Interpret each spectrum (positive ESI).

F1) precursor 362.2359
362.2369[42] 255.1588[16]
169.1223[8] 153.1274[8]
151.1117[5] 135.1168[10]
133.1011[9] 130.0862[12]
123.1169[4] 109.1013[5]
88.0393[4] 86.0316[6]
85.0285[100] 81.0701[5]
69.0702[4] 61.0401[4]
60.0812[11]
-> Tentative composition C18H36NO4S+. Likely class: Fatty Acyls. Elutes at 4.6 min.
Possible structures for C18H36NO4S [M]+ (probability): C[N+](C)(C)CC(CC(=O)O)OC(=O)CCCCCCCCCCS (in silico) 0.08 | CSCCCCCCCCCC(=O)OC(CC(=O)O)C[N+](C)(C)C (in silico) 0.08 | none of these 0.84
Peak assignments: m/z 60.0812 C3H10N+ | m/z 69.0702 C5H9+ | m/z 81.0701 C6H9+ | m/z 85.0285 C4H5O2+ | m/z 88.0393 C3H6NO2+ | m/z 109.1013 C8H13+ | m/z 123.1169 C9H15+ | m/z 130.0862 C6H12NO2+ | m/z 133.1011 C10H13+ | m/z 135.1168 C10H15+ | m/z 151.1117 C10H15O+ | m/z 153.1274 C10H17O+ | m/z 169.1223 C10H17O2+ | m/z 255.1588 C14H23O4+ | m/z 362.2369 C18H36NO4S+ (precursor)

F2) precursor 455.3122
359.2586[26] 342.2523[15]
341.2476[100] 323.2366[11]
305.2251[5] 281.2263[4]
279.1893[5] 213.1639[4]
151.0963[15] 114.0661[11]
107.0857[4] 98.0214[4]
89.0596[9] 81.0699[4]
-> Tentative composition C29H43O4+. Possibly formed in the source. Elutes at 4.6 min.
Peak assignments: m/z 81.0699 C6H9+ | m/z 107.0857 C8H11+ | m/z 151.0963 C6H15O4+ | m/z 213.1639 C16H21+ | m/z 281.2263 C21H29+ | m/z 305.2251 C23H29+ | m/z 323.2366 C23H31O+ | m/z 341.2476 C23H33O2+ | m/z 359.2586 C23H35O3+ (loss of C6H8O)

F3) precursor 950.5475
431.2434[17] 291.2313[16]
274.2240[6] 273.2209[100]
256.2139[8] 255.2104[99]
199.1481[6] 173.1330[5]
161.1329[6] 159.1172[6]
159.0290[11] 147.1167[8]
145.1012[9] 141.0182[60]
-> Tentatively Androsterone glucuronide, CC12CCC3C(CCC4CC(OC5OC(C(=O)O)C(O)C(O)C5O)CCC43C)C1CCC2=O or a related isomer (C25H38O8, [2M+NH4]+). Likely class: Steroids and steroid derivatives. This ion alone may not settle the call. Elutes at 4.6 min.
Peak assignments: m/z 141.0182 C6H5O4+ | m/z 145.1012 C11H13+ | m/z 147.1167 C11H15+ | m/z 159.0290 C6H7O5+ | m/z 159.1172 C12H15+ | m/z 161.1329 C12H17+ | m/z 173.1330 C13H17+ | m/z 199.1481 C15H19+ | m/z 255.2104 C19H27+ | m/z 273.2209 C19H29O+ | m/z 291.2313 C19H31O2+ | m/z 431.2434 C25H35O6+

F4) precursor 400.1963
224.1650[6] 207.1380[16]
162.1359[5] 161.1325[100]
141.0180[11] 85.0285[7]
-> Likely CC(C)Cc1ccc(C(C)C(=O)OC2OC(C(=O)O)C(O)C(O)C2O)cc1 or a close isomer (C19H26O8, [M+NH4]+). Likely class: Organooxygen compounds. Elutes at 4.6 min.
Possible structures for C19H26O8 [M+NH4]+ (probability): CC(C)Cc1ccc(C(C)C(=O)OC2OC(C(=O)O)C(O)C(O)C2O)cc1 0.71 | none of these 0.29
Peak assignments: m/z 85.0285 C4H5O2+ | m/z 141.0180 C6H5O4+ | m/z 161.1325 C12H17+ | m/z 207.1380 C13H19O2+ | m/z 224.1650 C13H22NO2+

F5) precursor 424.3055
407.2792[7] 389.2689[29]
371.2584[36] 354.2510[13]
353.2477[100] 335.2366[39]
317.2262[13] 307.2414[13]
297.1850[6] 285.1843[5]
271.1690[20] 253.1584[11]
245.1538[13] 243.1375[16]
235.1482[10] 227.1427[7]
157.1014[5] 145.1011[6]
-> Tentatively 7-Ketodeoxycholic acid, CC(CCC(=O)O)C1CCC2C3C(=O)CC4CC(O)CCC4(C)C3CC(O)C12C (C24H38O5, [M+NH4]+). Likely class: Steroids and steroid derivatives. Elutes at 4.6 min.
Possible structures for C24H38O5 [M+NH4]+ (probability): 7-Ketodeoxycholic acid, CC(CCC(=O)O)C1CCC2C3C(=O)CC4CC(O)CCC4(C)C3CC(O)C12C 0.66 | none of these 0.34
Peak assignments: m/z 145.1011 C11H13+ | m/z 157.1014 C12H13+ | m/z 227.1427 C16H19O+ | m/z 307.2414 C23H31+ | m/z 335.2366 C24H31O+ (loss of H11NO4) | m/z 353.2477 C24H33O2+ (loss of H9NO3) | m/z 371.2584 C24H35O3+ (loss of 2 H2O + NH3) | m/z 389.2689 C24H37O4+ (loss of H2O + NH3) | m/z 407.2792 C24H39O5+ (loss of NH3)

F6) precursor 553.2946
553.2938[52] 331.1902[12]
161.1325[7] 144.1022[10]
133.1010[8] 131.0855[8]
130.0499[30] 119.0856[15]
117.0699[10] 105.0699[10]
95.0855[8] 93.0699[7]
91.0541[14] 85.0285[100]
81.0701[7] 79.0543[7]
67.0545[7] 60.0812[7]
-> Fragments with one fitting formula: 161.1325 C12H17+, 144.1022 C7H14NO2+, 133.1010 C10H13+, 131.0855 C10H11+, 130.0499 C5H8NO3+, 119.0856 C9H11+, 117.0699 C9H9+, 105.0699 C8H9+, 95.0855 C7H11+, 93.0699 C7H9+, 91.0541 C7H7+, 85.0285 C4H5O2+, 81.0701 C6H9+, 79.0543 C6H7+, 67.0545 C5H7+, 60.0812 C3H10N+. Often a marker: 85.0285 (the acylcarnitine marker); isomers are possible. Tentative formulas, best first: C28H45N2O7S+, score 0.14. Elutes at 4.6 min.

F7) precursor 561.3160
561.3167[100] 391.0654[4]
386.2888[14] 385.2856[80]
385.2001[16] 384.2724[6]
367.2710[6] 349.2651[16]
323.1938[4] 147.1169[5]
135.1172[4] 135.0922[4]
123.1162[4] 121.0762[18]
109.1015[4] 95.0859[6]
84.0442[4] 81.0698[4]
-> Tentative composition C30H45N2O8+. Elutes at 4.6 min.
Peak assignments: m/z 81.0698 C6H9+ | m/z 84.0442 C4H6NO+ | m/z 95.0859 C7H11+ | m/z 109.1015 C8H13+ | m/z 121.0762 C7H9N2+ | m/z 123.1162 C9H15+ | m/z 135.0922 C8H11N2+ | m/z 135.1172 C10H15+ | m/z 147.1169 C11H15+ | m/z 349.2651 C24H33N2+ | m/z 384.2724 C21H38NO5+ | m/z 385.2001 C23H29O5+ | m/z 385.2856 C24H37N2O2+ | m/z 561.3167 C30H45N2O8+ (precursor)

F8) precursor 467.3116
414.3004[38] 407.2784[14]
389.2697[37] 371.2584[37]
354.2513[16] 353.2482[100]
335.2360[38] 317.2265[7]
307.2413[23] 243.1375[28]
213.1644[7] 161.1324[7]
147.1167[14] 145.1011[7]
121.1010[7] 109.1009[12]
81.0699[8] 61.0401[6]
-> Fragments with one fitting formula: 161.1324 C12H17+, 147.1167 C11H15+, 145.1011 C11H13+, 121.1010 C9H13+, 109.1009 C8H13+, 81.0699 C6H9+. Elutes at 4.6 min.

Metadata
Organism: Homo sapiens
MS platform: Q Exactive
Method: C18 RP-UHPLC, positive mode, Q Exactive
Material: urine
Title: IIN - Seed Urine Data
Repository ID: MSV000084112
